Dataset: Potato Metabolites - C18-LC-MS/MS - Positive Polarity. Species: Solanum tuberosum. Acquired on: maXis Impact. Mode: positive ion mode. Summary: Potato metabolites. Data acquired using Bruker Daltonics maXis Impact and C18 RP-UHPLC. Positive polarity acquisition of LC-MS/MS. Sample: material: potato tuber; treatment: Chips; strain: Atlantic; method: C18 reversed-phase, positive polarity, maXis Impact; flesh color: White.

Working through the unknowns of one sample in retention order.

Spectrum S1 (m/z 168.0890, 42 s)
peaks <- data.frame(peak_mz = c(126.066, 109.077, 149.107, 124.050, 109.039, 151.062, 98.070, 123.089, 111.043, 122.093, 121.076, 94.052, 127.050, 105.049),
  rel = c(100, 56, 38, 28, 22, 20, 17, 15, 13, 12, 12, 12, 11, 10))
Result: Mass differences fit NH3 to 151.062. Ion C6H10N5O+, likely [M+H]+ of C6H9N5O; structure open. Class: Diazines. A better scan would help confirm this. Confidence 0.93.

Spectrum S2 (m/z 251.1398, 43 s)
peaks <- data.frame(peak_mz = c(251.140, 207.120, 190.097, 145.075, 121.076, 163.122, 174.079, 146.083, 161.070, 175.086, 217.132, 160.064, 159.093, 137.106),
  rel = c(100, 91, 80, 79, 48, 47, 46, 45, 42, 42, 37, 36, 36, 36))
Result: Best ion formula, uncertain: C13H19N2O3+. A better scan would help confirm this. Confidence 0.80.

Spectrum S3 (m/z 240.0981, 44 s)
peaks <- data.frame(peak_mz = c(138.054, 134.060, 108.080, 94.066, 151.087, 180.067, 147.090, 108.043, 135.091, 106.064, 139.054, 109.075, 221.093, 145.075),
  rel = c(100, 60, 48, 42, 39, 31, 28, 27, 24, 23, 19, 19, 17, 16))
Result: Best ion formula, uncertain: C10H14N3O4+. This ion alone may not settle the call. Confidence 0.68.

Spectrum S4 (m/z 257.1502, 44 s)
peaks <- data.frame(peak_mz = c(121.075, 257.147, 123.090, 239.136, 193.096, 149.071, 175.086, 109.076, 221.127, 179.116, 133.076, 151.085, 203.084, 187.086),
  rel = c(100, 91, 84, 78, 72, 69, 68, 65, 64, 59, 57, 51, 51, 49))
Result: Small ions: 121.075 C7H9N2+, 109.076 C6H9N2+. Formula: undetermined. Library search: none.

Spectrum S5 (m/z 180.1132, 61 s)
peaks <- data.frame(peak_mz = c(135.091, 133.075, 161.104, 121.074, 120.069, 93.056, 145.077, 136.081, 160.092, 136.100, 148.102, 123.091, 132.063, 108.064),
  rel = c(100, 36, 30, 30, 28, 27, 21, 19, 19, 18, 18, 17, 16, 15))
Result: Mass differences fit H2O + NH3 to 145.077, CH3NO to 135.091. Ion C9H14N3O+, likely [M+H]+ of C9H13N3O; structure open. Much of the strong signal is not assigned to this ion.

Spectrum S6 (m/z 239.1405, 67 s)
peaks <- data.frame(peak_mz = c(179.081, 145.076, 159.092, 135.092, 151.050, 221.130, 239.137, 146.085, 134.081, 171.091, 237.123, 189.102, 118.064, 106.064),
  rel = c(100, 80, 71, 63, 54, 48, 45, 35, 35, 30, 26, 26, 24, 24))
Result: Mass differences fit H2O to 221.130. Best ion formula, uncertain: C12H19N2O3+. This ion alone may not settle the call. Confidence 0.52.

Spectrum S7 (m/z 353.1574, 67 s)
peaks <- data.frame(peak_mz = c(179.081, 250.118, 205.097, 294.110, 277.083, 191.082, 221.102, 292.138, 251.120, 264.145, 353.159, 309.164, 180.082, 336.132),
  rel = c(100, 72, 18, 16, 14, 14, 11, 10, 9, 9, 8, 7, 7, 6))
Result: Formula: undetermined. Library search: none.

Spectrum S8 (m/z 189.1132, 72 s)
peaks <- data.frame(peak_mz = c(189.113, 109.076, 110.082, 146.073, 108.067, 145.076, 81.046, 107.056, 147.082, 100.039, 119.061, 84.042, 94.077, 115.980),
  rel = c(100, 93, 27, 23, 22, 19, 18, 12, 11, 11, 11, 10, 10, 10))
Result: Best ion formula, uncertain: C10H13N4+.
